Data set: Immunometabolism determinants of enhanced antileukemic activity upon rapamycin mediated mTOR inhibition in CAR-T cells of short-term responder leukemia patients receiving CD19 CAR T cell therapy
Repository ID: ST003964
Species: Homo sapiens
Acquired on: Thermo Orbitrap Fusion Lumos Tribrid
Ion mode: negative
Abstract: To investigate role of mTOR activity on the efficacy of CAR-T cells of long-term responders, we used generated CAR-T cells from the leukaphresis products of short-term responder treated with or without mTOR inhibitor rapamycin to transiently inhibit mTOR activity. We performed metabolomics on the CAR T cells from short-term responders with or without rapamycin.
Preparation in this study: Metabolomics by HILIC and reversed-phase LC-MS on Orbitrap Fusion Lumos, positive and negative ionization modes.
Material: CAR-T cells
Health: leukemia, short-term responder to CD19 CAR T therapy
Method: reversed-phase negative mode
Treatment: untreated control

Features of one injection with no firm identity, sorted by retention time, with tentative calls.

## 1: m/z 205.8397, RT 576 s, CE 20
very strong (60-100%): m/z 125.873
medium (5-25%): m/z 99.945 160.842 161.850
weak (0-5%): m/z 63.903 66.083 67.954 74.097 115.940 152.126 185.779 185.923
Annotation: Likely inorganic or metal-containing ion. Confidence 0.80.

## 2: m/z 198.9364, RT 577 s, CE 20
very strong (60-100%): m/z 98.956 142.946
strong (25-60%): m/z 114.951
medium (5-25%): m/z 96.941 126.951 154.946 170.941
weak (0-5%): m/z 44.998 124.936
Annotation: Likely inorganic or metal-containing ion. Confidence 0.80.

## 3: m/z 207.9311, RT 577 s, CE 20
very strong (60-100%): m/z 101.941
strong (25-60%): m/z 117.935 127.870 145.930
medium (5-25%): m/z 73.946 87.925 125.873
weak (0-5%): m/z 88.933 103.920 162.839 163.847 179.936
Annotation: Likely inorganic or metal-containing ion. Confidence 0.80.

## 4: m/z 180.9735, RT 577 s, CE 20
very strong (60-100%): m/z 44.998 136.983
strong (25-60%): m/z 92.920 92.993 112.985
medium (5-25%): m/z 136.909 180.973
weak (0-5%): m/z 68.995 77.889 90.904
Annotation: Likely inorganic or metal-containing ion. Confidence 0.80.

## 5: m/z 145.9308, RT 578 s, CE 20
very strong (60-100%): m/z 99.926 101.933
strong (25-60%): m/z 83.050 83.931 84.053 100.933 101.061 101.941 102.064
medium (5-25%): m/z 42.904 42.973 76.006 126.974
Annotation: Likely inorganic or metal-containing ion. Confidence 0.80.

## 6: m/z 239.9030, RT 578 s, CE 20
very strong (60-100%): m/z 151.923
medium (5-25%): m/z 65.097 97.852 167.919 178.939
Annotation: Likely inorganic or metal-containing ion. Confidence 0.65.

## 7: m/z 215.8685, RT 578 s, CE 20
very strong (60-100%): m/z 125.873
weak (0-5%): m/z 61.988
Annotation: Likely inorganic or metal-containing ion. A better scan would help confirm this. Confidence 0.78.

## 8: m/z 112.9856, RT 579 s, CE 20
very strong (60-100%): m/z 44.998 68.995 [CF3- loss of CO2]
weak (0-5%): m/z 112.985 [precursor]
Annotation: Likely Trifluoroacetic acid, O=C(O)C(F)(F)F (C2HF3O2, [M-H]-). Class: Carboxylic acids and derivatives. Confidence 0.81.
Possible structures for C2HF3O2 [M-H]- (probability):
- Trifluoroacetic acid, O=C(O)C(F)(F)F (81%)
- other (19%)

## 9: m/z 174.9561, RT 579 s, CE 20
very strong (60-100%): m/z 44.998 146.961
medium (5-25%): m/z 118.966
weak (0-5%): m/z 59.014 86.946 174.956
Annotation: Likely inorganic or metal-containing ion. Confidence 0.80.

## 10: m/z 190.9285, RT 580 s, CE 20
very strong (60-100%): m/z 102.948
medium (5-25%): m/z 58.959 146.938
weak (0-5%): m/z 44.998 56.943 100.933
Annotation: Likely inorganic or metal-containing ion. Confidence 0.80.

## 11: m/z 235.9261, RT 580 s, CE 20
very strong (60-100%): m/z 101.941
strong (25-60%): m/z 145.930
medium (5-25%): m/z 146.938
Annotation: Likely inorganic or metal-containing ion. Confidence 0.80.

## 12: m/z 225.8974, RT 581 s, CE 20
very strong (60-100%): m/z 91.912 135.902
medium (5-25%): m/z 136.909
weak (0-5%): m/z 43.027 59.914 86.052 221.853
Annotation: Likely inorganic or metal-containing ion. Confidence 0.80.

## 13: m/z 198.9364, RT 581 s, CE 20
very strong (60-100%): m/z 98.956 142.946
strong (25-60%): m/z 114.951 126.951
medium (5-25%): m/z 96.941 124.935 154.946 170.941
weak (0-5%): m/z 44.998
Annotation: Likely inorganic or metal-containing ion. Confidence 0.80.

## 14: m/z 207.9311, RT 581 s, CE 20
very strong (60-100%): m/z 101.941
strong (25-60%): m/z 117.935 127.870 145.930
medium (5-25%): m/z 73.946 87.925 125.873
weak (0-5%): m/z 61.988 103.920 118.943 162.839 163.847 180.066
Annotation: Likely inorganic or metal-containing ion. Confidence 0.80.

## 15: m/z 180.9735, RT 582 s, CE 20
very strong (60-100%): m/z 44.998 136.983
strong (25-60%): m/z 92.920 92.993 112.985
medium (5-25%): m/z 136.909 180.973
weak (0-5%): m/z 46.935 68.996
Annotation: Likely inorganic or metal-containing ion. Confidence 0.80.

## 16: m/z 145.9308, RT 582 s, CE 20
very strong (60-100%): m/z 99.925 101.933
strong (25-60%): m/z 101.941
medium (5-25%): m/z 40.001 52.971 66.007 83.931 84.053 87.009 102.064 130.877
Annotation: Likely inorganic or metal-containing ion. Confidence 0.80.

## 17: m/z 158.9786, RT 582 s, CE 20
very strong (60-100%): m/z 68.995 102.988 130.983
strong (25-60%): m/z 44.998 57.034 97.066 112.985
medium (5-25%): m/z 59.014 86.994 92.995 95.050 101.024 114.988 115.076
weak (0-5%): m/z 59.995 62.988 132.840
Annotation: Reads as magnesium adduct ion (MgC4H2NO3Na-). Confidence 0.52. The spectrum may be mixed.

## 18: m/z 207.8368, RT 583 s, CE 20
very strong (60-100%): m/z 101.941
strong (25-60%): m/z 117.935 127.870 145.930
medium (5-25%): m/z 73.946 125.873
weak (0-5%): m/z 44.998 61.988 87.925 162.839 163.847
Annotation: Likely inorganic or metal-containing ion. Confidence 0.80. The spectrum may be mixed.

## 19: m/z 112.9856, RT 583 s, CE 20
very strong (60-100%): m/z 44.998 68.995 [CF3- loss of CO2]
weak (0-5%): m/z 112.985 [precursor]
Annotation: Likely Trifluoroacetic acid, O=C(O)C(F)(F)F (C2HF3O2, [M-H]-). Confidence 0.81.
Possible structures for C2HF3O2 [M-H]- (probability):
- Trifluoroacetic acid, O=C(O)C(F)(F)F (81%)
- other (19%)
